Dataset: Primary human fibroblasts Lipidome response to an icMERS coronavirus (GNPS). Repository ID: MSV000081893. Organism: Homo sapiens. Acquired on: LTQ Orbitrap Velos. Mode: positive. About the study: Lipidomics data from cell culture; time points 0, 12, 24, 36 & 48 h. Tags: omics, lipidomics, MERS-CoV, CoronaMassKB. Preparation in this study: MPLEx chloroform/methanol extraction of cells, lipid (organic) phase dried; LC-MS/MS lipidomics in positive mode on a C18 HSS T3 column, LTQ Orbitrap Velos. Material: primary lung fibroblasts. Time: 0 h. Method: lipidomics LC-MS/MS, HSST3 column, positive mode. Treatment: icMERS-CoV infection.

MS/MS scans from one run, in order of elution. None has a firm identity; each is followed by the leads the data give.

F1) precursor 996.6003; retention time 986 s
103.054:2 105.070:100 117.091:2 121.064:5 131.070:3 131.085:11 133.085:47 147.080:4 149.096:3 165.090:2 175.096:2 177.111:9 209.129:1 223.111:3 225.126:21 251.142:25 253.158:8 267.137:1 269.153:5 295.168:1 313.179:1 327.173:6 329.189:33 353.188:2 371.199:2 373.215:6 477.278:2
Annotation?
Low-mass fragments fit 133.085 C6H13O3+, 131.085 C10H11+, 105.070 C8H9+. Commonly read as 133.085 (polyethylene glycol unit), though other structures fit.

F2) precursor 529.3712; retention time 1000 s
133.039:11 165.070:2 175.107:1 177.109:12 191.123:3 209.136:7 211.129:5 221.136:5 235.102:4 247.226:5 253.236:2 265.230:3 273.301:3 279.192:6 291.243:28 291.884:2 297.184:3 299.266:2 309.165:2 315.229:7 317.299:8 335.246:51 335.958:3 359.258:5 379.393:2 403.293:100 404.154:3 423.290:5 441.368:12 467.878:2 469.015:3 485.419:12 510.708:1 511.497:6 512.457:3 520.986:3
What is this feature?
Ion formula C29H53O8+; adduct and structure open. A better scan would help confirm this. Some main peaks are unassigned, so the spectrum may be mixed.

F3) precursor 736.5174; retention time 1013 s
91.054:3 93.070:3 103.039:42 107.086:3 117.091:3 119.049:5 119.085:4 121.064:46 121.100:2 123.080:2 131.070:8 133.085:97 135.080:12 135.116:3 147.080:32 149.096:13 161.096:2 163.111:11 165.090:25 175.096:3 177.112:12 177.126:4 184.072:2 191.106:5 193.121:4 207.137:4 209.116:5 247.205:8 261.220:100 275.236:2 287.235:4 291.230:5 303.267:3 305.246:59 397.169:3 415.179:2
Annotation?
C38H74NO12+; most likely C38H70O12 as [M+NH4]+. No structure assigned.
Possible structures for C38H70O12 [M+NH4]+ (probability): CCCCCCCCCCc1ccc(OCCOCCOCCOCCOCCOCCOCCOCCOCCOCCOCCO)cc1 (in silico) 21% | other 79%
Peak assignments: 103.039 C4H7O3+ | 119.049 C8H7O+ | 121.064 C8H9O+ | 131.070 C6H11O3+ | 133.085 C6H13O3+ | 135.080 C9H11O+ | 147.080 C10H11O+ | 149.096 C10H13O+ | 163.111 C11H15O+ | 165.090 C10H13O2+ | 177.112 C8H17O4+ | 191.106 C12H15O2+ | 209.116 C12H17O3+ | 247.205 C17H27O+ | 261.220 C18H29O+ | 291.230 C19H31O2+ | 305.246 C20H33O2+

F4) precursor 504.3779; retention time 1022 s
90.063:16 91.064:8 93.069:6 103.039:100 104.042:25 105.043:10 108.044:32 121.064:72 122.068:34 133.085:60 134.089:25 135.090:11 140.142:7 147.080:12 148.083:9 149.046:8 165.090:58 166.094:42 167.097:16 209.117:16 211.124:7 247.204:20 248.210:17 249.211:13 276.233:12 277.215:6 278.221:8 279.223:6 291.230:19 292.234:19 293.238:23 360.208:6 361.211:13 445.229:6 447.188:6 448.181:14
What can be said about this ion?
Tentative formulas, best first: C29H50N3O4+, score 0.29. Low-mass fragments fit 149.046 C6H5N4O+, 133.085 C6H13O3+, 121.064 C8H9O+, 108.044 C6H6NO+, 103.039 C4H7O3+, 93.069 C7H9+. Commonly read as 133.085 (polyethylene glycol unit), though other structures fit.

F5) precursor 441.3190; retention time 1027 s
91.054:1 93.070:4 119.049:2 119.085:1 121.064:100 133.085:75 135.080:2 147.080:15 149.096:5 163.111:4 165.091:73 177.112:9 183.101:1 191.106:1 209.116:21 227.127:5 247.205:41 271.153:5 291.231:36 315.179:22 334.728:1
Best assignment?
[M+H]+ of C25H44O6; a weak lead is CCCCCCCCCc1ccc(OCCOCCOCCOCCOCCO)cc1 or something close to it.
Possible structures for C25H44O6 [M+H]+ (probability): CCCCCCC(C)(C)c1ccc(OCCOCCOCCOCCOCCO)cc1 23% | CCCCCCCCCc1ccc(OCCOCCOCCOCCOCCO)cc1 22% | other 55%
Peak assignments: 121.064 C8H9O+ | 147.080 C10H11O+ | 149.096 C10H13O+ | 165.091 C10H13O2+ | 209.116 C12H17O3+ | 227.127 C12H19O4+ | 247.205 C17H27O+ (C8H18O5 lost) | 271.153 C14H23O5+ (C11H22O lost) | 291.231 C19H31O2+ (C6H14O4 lost) | 315.179 C16H27O6+ (C9H18 lost)

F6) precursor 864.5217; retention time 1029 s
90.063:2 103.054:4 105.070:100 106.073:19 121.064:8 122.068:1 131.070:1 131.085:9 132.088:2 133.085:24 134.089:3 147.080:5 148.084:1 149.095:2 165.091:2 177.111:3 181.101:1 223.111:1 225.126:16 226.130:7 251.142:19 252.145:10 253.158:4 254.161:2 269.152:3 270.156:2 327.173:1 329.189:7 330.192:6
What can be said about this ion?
Low-mass fragments fit 133.085 C6H13O3+, 131.085 C10H11+, 121.064 C8H9O+, 105.070 C8H9+. Commonly read as 133.085 (polyethylene glycol unit), though other structures fit.

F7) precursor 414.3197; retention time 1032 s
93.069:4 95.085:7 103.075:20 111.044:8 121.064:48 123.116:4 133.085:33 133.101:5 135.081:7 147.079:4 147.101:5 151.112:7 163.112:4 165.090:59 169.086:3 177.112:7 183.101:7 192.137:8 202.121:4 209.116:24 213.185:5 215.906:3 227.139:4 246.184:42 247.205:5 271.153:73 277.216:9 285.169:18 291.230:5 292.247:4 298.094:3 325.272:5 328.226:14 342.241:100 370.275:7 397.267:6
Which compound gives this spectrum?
Ion formula C23H44NO5+; adduct and structure open.
Peak assignments: 95.085 C7H11+ | 103.075 C5H11O2+ | 111.044 C6H7O2+ | 121.064 C8H9O+ | 123.116 C9H15+ | 133.101 C10H13+ | 135.081 C9H11O+ | 147.101 C7H15O3+ | 151.112 C10H15O+ | 163.112 C11H15O+ | 165.090 C10H13O2+ | 183.101 C10H15O3+ | 192.137 C12H18NO+ | 202.121 C13H16NO+ | 209.116 C12H17O3+ | 271.153 C14H23O5+ (C9H21N lost) | 285.169 C15H25O5+ (C8H19N lost) | 325.272 C20H37O3+ (C3H7NO2 lost)

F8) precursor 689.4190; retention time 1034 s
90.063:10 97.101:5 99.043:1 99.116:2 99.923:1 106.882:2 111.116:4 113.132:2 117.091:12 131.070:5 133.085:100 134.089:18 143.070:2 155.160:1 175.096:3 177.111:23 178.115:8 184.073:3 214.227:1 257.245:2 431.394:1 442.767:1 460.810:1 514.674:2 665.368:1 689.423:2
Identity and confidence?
Low-mass fragments fit 133.085 C6H13O3+, 117.091 C6H13O2+. Commonly read as 133.085 (polyethylene glycol unit), though other structures fit.

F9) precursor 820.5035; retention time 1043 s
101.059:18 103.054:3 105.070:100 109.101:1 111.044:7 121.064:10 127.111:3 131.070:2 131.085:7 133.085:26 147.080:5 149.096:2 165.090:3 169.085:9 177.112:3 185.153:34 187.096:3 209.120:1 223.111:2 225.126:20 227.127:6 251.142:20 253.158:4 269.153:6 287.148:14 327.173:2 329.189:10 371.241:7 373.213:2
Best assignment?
Low-mass fragments fit 133.085 C6H13O3+, 131.085 C10H11+, 121.064 C8H9O+, 111.044 C6H7O2+, 105.070 C8H9+, 101.059 C5H9O2+. Commonly read as 133.085 (polyethylene glycol unit), though other structures fit.

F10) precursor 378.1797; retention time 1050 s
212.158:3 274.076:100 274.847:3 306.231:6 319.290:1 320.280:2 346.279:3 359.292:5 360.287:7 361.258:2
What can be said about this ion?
Best ion formula, uncertain: C22H24N3O3+. A better scan would help confirm this.

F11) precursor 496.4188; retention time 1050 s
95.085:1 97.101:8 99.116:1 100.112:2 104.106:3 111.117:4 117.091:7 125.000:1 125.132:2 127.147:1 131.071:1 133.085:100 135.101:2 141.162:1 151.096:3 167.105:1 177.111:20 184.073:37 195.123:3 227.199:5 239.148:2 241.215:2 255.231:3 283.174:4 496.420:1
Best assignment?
Low-mass fragments fit 133.085 C6H13O3+, 117.091 C6H13O2+, 97.101 C7H13+. Commonly read as 133.085 (polyethylene glycol unit), though other structures fit.

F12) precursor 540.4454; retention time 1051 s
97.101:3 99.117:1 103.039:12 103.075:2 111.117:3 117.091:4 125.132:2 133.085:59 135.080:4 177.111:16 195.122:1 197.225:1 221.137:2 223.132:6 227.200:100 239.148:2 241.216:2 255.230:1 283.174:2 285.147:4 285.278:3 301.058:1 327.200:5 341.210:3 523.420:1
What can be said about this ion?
C28H62NO8+; most likely C28H58O8 as [M+NH4]+. No structure assigned.
Possible structures for C28H58O8 [M+NH4]+ (probability): CCCCCCCCCCCCCCOCCOCCOCCOCCOCCOCCOCCO 38% | CCCCCCCCCCCCOCCOCCOCCOCCOCCOCCOCCOCC 5% | other 57%
Peak assignments: 103.039 C4H7O3+ | 117.091 C6H13O2+ | 223.132 C13H19O3+ | 227.200 C14H27O2+ | 327.200 C14H31O8+

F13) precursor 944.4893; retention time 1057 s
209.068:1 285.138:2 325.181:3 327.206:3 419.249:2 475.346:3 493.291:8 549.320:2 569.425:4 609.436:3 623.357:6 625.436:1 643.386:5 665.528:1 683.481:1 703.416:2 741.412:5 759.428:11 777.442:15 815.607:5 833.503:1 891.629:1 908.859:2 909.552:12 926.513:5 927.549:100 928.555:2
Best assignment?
Best ion formula, uncertain: C57H70NO11+. A better scan would help confirm this. Some main peaks are unassigned, so the spectrum may be mixed.

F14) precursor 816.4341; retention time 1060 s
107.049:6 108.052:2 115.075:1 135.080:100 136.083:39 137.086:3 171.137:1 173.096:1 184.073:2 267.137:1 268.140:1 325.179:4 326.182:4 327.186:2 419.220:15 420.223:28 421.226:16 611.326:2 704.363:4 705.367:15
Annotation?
Low-mass fragments fit 135.080 C9H11O+, 107.049 C7H7O+.

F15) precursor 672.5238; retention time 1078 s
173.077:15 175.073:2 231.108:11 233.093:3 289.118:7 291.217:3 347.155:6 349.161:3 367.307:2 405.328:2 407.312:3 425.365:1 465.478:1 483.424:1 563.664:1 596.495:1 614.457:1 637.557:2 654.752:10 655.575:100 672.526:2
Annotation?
Ion formula C34H74NO11+; adduct and structure open. A better scan would help confirm this. Some main peaks are unassigned, so the spectrum may be mixed.
